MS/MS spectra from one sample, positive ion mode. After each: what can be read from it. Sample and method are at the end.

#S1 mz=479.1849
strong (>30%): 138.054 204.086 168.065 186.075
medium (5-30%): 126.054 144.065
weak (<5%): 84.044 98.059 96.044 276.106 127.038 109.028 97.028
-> [M+H-H2O]+ of C19H32N2O13; probably (NAG)(NAM)-None, CC(=O)NC1C(OC2C(CO)OC(O)C(NC(C)=O)C2OC(C)C(=O)O)OC(CO)C(O)C1O or a near isomer. Class: Organooxygen compounds. Estimated probability 0.82. RT = 1.5 min.
Chance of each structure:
(NAG)(NAM)-None, CC(=O)NC1C(OC2C(CO)OC(O)C(NC(C)=O)C2OC(C)C(=O)O)OC(CO)C(O)C1O as [M+H-H2O]+ (0.48)
(NAG)(anNAM)-None, CC(=O)NC1C(OC2C3COC(O3)C(NC(C)=O)C2OC(C)C(=O)O)OC(CO)C(O)C1O as [M+H]+ (0.07)
beta-MurNAc-(1->4)-GlcpNAc, CC(=O)NC1C(O)OC(CO)C(OC2OC(CO)C(O)C(OC(C)C(=O)O)C2NC(C)=O)C1O as [M+H-H2O]+ (0.07)
CC(=O)NC1C(OC(=O)C(C)OC2C(O)C(CO)OC(O)C2NC(C)=O)OC(CO)C(O)C1O as [M+H-H2O]+ (0.03)
something else (0.35)
Annotated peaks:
84.044 C4H6NO+
98.059 C5H8NO+
126.054 C6H8NO2+
138.054 C7H8NO2+
144.065 C6H10NO3+
168.065 C8H10NO3+
186.075 C8H12NO4+
204.086 C8H14NO5+

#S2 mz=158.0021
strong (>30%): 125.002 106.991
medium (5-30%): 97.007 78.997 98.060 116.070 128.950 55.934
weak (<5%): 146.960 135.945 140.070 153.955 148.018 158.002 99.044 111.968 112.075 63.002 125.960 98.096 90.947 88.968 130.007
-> No annotation. RT = 1.6 min

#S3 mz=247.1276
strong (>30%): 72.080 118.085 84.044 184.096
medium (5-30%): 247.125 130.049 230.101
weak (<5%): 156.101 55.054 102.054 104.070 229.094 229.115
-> [M+H]+ of C10H18N2O5, probably gamma-glutamylvaline, CC(C)C(NC(=O)CCC(N)C(=O)O)C(=O)O. Class: Carboxylic acids and derivatives. Estimated probability 0.71. RT = 1.5 min.
Chance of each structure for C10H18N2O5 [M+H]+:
gamma-glutamylvaline, CC(C)C(NC(=O)CCC(N)C(=O)O)C(=O)O (0.71)
2-amino-5-[[(1S)-1-carboxybutyl]amino]-5-oxopentanoic acid, CCCC(NC(=O)CCC(N)C(=O)O)C(=O)O (0.04)
something else (0.25)
Annotated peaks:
72.080 C4H10N+ valine immonium
84.044 C4H6NO+ loss of C6H13NO4
118.085 C5H12NO2+ (piece *NC(C(=O)O)C(C)C)
130.049 C5H8NO3+ (piece *C(=O)CCC(N)C(=O)O)
156.101 C8H14NO2+ loss of C2H5NO3
184.096 C9H14NO3+ loss of CH5NO2
230.101 C10H16NO5+ loss of NH3
247.125 C10H19N2O5+ precursor

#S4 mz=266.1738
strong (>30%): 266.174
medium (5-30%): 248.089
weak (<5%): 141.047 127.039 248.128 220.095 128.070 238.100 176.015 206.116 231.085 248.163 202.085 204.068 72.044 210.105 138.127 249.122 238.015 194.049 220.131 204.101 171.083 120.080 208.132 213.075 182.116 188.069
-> Best ion formula, uncertain: C15H24NO3+. RT = 1.5 min

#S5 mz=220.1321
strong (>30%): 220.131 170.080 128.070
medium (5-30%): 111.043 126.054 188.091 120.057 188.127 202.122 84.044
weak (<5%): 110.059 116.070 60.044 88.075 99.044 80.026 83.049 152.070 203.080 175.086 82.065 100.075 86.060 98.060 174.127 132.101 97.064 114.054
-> Ion C13H18NO2+, likely [M+H]+ of C13H17NO2; structure open. Estimated probability 0.78. RT = 1.6 min.
Annotated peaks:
60.044 C2H6NO+ loss of C11H12O
82.065 C5H8N+ loss of C8H10O2
83.049 C5H7O+ loss of C8H11NO
84.044 C4H6NO+ loss of C9H12O
86.060 C4H8NO+ loss of C9H10O
88.075 C4H10NO+ loss of C9H8O
97.064 C6H9O+ loss of C7H9NO
98.060 C5H8NO+ loss of C8H10O
99.044 C5H7O2+ loss of C8H11N
100.075 C5H10NO+ loss of C8H8O
110.059 C6H8NO+ loss of C7H10O
111.043 C6H7O2+ loss of C7H11N
116.070 C5H10NO2+ loss of C8H8
120.057 C8H8O+•
126.054 C6H8NO2+ loss of C7H10
128.070 C6H10NO2+ loss of C7H8
132.101 C6H14NO2+ loss of C7H4
152.070 C8H10NO2+ loss of C5H8
174.127 C12H16N+ loss of CH2O2
202.122 C13H16NO+ loss of H2O
220.131 C13H18NO2+ precursor

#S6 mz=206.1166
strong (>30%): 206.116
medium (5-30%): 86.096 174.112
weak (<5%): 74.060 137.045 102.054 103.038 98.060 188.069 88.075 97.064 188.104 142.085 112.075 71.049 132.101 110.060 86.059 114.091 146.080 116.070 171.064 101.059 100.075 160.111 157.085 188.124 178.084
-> Best ion formula, uncertain: C12H16NO2+. Estimated probability 0.84. RT = 1.5 min.
Annotated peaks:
71.049 C4H7O+ loss of C8H9NO
74.060 C3H8NO+ loss of C9H8O
86.059 C4H8NO+ loss of C8H8O
86.096 C5H12N+ loss of C7H4O2
88.075 C4H10NO+ loss of C8H6O
97.064 C6H9O+ loss of C6H7NO
98.060 C5H8NO+ loss of C7H8O
100.075 C5H10NO+ loss of C7H6O
101.059 C5H9O2+ loss of C7H7N
102.054 C4H8NO2+ loss of C8H8
110.060 C6H8NO+ loss of C6H8O
112.075 C6H10NO+ loss of C6H6O
114.091 C6H12NO+ loss of C6H4O
116.070 C5H10NO2+ loss of C7H6
142.085 C7H12NO2+ loss of C5H4
160.111 C11H14N+ loss of CH2O2
178.084 C10H12NO2+ loss of C2H4
206.116 C12H16NO2+ precursor

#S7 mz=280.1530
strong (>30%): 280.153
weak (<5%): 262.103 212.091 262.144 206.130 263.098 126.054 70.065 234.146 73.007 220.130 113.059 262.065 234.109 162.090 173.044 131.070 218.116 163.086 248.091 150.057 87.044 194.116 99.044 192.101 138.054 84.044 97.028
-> Ion formula C15H22NO4+; adduct and structure open. Estimated probability 0.99. RT = 1.5 min.
Annotated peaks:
70.065 C4H8N+
84.044 C4H6NO+ loss of C11H16O3
87.044 C4H7O2+ loss of C11H15NO2
97.028 C5H5O2+ loss of C10H17NO2
99.044 C5H7O2+ loss of C10H15NO2
113.059 C6H9O2+ loss of C9H13NO2
126.054 C6H8NO2+ loss of C9H14O2
131.070 C6H11O3+ loss of C9H11NO
138.054 C7H8NO2+ loss of C8H14O2
162.090 C10H12NO+ loss of C5H10O3
192.101 C11H14NO2+ loss of C4H8O2
194.116 C11H16NO2+ loss of C4H6O2
206.130 C13H18O2+•
212.091 C10H14NO4+ loss of C5H8
218.116 C13H16NO2+ loss of C2H6O2
280.153 C15H22NO4+ precursor

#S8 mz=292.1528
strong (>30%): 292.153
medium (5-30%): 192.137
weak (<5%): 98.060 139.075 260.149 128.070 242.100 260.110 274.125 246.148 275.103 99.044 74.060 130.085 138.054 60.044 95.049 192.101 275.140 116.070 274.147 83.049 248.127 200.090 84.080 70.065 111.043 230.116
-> Ion C16H22NO4+, likely [M+H]+ of C16H21NO4; structure open. Estimated probability 0.81. RT = 1.5 min.
Annotated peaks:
60.044 C2H6NO+
70.065 C4H8N+
74.060 C3H8NO+
83.049 C5H7O+
84.080 C5H10N+
95.049 C6H7O+ loss of C10H15NO3
98.060 C5H8NO+ loss of C11H14O3
99.044 C5H7O2+ loss of C11H15NO2
111.043 C6H7O2+ loss of C10H15NO2
116.070 C5H10NO2+ loss of C11H12O2
128.070 C6H10NO2+ loss of C10H12O2
130.085 C6H12NO2+ loss of C10H10O2
138.054 C7H8NO2+ loss of C9H14O2
139.075 C8H11O2+ loss of C8H11NO2
192.101 C11H14NO2+ loss of C5H8O2
192.137 C12H18NO+ loss of C4H4O3
200.090 C9H14NO4+ loss of C7H8
230.116 C14H16NO2+ loss of C2H6O2
246.148 C15H20NO2+ loss of CH2O2
248.127 C14H18NO3+ loss of C2H4O
292.153 C16H22NO4+ precursor

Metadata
Source given for the study: environmental samples
Preparation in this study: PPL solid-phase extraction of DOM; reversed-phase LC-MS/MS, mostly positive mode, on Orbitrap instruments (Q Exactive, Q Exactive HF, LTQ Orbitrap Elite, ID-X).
Material: algae extract 45% in marine DOM
Extract: PPL solid-phase extraction
Method: laboratory 30
Data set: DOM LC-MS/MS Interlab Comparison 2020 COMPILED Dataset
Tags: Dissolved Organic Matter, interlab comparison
